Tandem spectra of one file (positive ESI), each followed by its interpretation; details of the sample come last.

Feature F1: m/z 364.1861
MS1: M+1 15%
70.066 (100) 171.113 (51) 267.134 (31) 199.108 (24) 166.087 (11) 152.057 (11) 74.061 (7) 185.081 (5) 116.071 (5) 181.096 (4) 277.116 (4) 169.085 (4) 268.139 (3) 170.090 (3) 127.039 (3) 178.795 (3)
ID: Likely Pro-Thr-Phe, CC(O)C(NC(=O)C1CCCN1)C(=O)NC(Cc1ccccc1)C(=O)O or a close isomer (C18H25N3O5, [M+H]+). Estimated probability 0.71. RT 6.6 min. CE 30.
Possible structures for C18H25N3O5 [M+H]+ (probability): 0.71 Pro-Thr-Phe, CC(O)C(NC(=O)C1CCCN1)C(=O)NC(Cc1ccccc1)C(=O)O; 0.29 something else

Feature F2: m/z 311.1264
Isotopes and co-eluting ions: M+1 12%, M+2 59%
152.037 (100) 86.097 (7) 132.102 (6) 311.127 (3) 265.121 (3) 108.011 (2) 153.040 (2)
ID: Peaks explained: 132.102 C6H14NO2+, 86.097 C5H12N+. C11H23N2O6S+; most likely C11H22N2O6S as [M+H]+. No structure assigned. RT 6.6 min. CE 30.

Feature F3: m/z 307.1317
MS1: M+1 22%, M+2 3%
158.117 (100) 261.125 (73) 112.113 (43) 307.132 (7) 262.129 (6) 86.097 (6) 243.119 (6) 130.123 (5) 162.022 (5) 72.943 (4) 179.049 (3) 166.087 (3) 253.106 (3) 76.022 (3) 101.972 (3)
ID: C12H23N2O5S+; most likely C12H22N2O5S as [M+H]+. No structure assigned. RT 6.1 min. CE 30.

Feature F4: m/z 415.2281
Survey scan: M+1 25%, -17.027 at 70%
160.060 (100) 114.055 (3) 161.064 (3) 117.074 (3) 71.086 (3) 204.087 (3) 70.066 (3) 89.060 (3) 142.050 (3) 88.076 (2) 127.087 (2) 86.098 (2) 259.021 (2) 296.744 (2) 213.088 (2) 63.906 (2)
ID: Best ion formula, uncertain: C16H35N2O10+. RT 6.8 min. CE 30.

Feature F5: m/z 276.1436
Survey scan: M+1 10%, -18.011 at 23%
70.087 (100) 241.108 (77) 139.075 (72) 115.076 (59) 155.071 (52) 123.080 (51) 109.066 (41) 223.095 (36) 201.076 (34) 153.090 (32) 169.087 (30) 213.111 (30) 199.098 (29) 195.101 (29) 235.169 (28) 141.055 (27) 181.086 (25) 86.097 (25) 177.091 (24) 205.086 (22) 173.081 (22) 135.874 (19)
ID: Neutral losses: H2O + NH3 to 241.108. The ion is C12H22NO6+. Estimated probability 1.00. RT 6.9 min. CE 30.

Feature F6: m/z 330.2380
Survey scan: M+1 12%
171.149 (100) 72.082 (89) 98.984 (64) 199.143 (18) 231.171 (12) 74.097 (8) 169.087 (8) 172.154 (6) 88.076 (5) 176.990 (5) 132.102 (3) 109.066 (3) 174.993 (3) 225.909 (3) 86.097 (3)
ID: Low-mass fragments fit 169.087 C9H13O3+, 74.097 C4H12N+. RT 7.9 min. CE 30.

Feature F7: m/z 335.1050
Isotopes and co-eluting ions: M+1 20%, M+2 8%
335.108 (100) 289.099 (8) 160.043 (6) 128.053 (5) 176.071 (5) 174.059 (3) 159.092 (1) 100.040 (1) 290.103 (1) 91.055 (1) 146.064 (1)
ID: Likely Penicillin G, CC1(C)SC2C(NC(=O)Cc3ccccc3)C(=O)N2C1C(=O)O or a close isomer (C16H18N2O4S, [M+H]+). Class: Peptidomimetics. Estimated probability 0.86. RT 7.8 min. CE 30.
Possible structures for C16H18N2O4S [M+H]+ (probability): 0.86 Penicillin G, CC1(C)SC2C(NC(=O)Cc3ccccc3)C(=O)N2C1C(=O)O; 0.06 benzylpenillic acid, CC1(C)SC2C(C(=O)O)N=C(Cc3ccccc3)N2C1C(=O)O; 0.08 something else

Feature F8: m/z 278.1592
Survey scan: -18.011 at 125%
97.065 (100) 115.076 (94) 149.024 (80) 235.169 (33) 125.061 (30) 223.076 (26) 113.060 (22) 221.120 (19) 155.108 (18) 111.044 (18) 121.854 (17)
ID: Best ion formula, uncertain: C12H24NO6+. Estimated probability 0.80. RT 7.7 min. CE 30.

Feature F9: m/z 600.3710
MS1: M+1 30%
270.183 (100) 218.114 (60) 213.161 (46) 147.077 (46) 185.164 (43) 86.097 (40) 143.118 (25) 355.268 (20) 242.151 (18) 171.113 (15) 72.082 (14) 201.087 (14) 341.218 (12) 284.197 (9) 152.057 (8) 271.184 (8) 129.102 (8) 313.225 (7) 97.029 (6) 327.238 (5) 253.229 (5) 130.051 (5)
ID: Best ion formula, uncertain: C27H50N7O8+. The call may need more than this one scan. Estimated probability 0.56. RT 7.8 min. CE 30.

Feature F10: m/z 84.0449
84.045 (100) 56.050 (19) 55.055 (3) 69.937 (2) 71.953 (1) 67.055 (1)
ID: Neutral losses: CO to 56.050. Low-mass fragments fit 56.050 C3H6N+. RT 7.3 min. CE 30.

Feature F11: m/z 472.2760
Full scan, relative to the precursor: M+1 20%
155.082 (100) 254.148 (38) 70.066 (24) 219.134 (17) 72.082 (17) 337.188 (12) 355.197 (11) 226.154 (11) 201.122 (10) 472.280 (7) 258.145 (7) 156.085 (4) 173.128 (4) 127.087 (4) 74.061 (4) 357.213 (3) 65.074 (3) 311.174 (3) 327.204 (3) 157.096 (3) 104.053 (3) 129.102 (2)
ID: C21H38N5O7+; most likely C21H37N5O7 as [M+H]+. No structure assigned. Class: Polypeptides. This scan alone may not settle the call. Estimated probability 0.92. RT 7.1 min. CE 30.
Possible structures for C21H37N5O7 [M+H]+ (probability): 0.09 CCC(C)C(NC(=O)C(NC(=O)CNC(=O)C1CCCN1)C(C)C)C(=O)NC(CO)C(=O)O (in silico); 0.04 CC(C)CC(NC(=O)C(NC(=O)CNC(=O)C1CCCN1)C(C)C)C(=O)NC(CO)C(=O)O (in silico); 0.87 something else

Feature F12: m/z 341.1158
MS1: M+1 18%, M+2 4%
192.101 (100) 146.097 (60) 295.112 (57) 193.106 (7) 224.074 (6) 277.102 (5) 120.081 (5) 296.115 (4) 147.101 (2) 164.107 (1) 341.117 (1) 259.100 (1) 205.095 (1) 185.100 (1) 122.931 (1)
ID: Neutral losses: CH2O2 to 295.112. C15H21N2O5S+; most likely C15H20N2O5S as [M+H]+. No structure assigned. Class: Carboxylic acids and derivatives. Estimated probability 1.00. RT 6.5 min. CE 30.
Possible structures for C15H20N2O5S [M+H]+ (probability): 0.15 CC(NC(Cc1ccccc1)C(=O)O)C(=O)NC(CS)C(=O)O (in silico); 0.04 CC(NC(Cc1ccccc1)C(=O)NC(CS)C(=O)O)C(=O)O (in silico); 0.81 something else

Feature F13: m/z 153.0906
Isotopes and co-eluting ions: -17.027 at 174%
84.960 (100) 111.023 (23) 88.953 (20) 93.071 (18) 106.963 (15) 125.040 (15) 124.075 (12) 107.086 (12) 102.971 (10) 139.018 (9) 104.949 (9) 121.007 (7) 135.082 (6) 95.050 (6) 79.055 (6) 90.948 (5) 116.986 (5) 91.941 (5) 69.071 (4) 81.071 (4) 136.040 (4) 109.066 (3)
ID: Neutral losses: CH2O2 to 107.086, C2H4O2 to 93.071. C9H13O2+; most likely C9H12O2 as [M+H]+. No structure assigned. Some main peaks are unassigned, so the spectrum may be mixed. RT 5.9 min. CE 30.

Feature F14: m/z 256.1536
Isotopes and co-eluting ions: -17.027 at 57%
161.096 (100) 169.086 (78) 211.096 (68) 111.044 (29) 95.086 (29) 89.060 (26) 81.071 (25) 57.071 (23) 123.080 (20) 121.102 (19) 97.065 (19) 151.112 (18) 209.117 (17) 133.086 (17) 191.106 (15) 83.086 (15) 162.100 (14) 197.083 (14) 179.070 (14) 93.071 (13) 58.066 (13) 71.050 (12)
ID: Assigned ions: 169.086 C9H13O3+, 161.096 C11H13O+, 111.044 C6H7O2+, 95.086 C7H11+. Best ion formula, uncertain: C13H22NO4+. Estimated probability 0.58. RT 7.8 min. CE 30.

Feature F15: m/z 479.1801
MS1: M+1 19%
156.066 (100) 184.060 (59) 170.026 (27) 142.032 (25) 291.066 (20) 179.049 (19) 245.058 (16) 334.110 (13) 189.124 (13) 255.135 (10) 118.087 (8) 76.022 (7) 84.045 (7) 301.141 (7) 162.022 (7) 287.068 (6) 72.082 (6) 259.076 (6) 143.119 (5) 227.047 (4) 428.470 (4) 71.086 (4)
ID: Low-mass fragments fit 156.066 C7H10NO3+, 143.119 C7H15N2O+, 118.087 C5H12NO2+. RT 6.4 min. CE 30.

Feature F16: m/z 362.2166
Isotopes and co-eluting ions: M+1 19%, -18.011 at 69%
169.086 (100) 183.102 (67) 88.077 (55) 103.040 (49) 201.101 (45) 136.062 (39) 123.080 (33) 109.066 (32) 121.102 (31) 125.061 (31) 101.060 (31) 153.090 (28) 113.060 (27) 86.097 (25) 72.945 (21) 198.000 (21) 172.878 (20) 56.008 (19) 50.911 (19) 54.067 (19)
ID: Fragment formulas: 183.102 C10H15O3+, 169.086 C9H13O3+. Best ion formula, uncertain: C17H32NO7+. Estimated probability 0.70. RT 7.5 min. CE 30.

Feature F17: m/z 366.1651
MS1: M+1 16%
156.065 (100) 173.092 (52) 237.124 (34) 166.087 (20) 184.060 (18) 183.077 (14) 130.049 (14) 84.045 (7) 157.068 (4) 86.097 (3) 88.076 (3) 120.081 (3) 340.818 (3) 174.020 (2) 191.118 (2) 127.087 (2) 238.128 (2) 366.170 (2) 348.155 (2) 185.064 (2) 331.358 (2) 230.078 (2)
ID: Neutral losses: C5H7NO3 to 237.124. Fragments: 237.124 C12H17N2O3+, 184.060 C8H10NO4+, 183.077 C8H11N2O3+, 173.092 C7H13N2O3+, 166.087 C9H12NO2+, 130.049 C5H8NO3+. C17H24N3O6+; most likely C17H23N3O6 as [M+H]+. No structure assigned. Class: Carboxylic acids and derivatives. Estimated probability 1.00. RT 7.2 min. CE 30.
Possible structures for C17H23N3O6 [M+H]+ (probability): 0.13 CC(NC(CCC(N)=O)C(=O)O)C(=O)NC(Cc1ccccc1)C(=O)O (in silico); 0.87 something else

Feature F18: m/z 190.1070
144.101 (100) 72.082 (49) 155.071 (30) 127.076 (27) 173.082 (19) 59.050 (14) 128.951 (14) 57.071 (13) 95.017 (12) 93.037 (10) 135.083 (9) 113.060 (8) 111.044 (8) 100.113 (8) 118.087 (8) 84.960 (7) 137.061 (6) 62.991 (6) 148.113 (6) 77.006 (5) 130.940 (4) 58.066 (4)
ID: Neutral losses: NH3 to 173.082, H2O + NH3 to 155.071, CH2O2 to 144.101. The ion is C8H16NO4+. Class: Carboxylic acids and derivatives. Estimated probability 1.00. RT 5.8 min. CE 30.

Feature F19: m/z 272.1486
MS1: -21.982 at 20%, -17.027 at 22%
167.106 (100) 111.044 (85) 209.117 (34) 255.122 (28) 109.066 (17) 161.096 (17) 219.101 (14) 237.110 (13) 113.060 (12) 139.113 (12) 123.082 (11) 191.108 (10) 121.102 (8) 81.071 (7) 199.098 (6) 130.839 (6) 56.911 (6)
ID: Assigned ions: 209.117 C12H17O3+, 167.106 C10H15O2+, 111.044 C6H7O2+, 109.066 C7H9O+. C13H22NO5+; most likely C13H18O5 as [M+NH4]+. No structure assigned. Estimated probability 0.85. RT 7.5 min. CE 30.

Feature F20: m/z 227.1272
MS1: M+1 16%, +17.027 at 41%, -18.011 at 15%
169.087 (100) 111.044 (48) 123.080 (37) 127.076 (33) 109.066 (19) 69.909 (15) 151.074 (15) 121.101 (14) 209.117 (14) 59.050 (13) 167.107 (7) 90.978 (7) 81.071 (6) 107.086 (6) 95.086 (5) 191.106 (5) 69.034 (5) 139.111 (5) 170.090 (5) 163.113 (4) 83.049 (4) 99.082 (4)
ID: Neutral losses: H2O to 209.117. C12H19O4+; most likely C12H18O4 as [M+H]+. No structure assigned. Estimated probability 0.85. RT 7.6 min. CE 30.

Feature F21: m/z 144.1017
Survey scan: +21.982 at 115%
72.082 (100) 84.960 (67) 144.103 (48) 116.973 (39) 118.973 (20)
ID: The ion is C7H14NO2+. RT 6.7 min. CE 30.

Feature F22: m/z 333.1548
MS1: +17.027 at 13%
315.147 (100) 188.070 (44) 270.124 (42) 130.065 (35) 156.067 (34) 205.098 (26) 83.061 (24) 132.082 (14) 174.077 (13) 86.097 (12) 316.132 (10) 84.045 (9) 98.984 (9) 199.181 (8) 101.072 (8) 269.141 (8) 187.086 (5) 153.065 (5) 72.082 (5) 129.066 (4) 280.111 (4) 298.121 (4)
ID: The ion is C16H21N4O4+. Class: Carboxylic acids and derivatives. Estimated probability 1.00. RT 5.9 min. CE 30.

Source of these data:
Species: Homo sapiens
Instrument: Agilent 6545 QTOF
Preparation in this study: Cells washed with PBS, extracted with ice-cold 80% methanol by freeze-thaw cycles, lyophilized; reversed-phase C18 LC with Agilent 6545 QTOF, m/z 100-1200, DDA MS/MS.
Material: breast cancer cells
Strain: MDA-MB-231
Extract: 80% methanol
Genotype: control (empty vector)
Run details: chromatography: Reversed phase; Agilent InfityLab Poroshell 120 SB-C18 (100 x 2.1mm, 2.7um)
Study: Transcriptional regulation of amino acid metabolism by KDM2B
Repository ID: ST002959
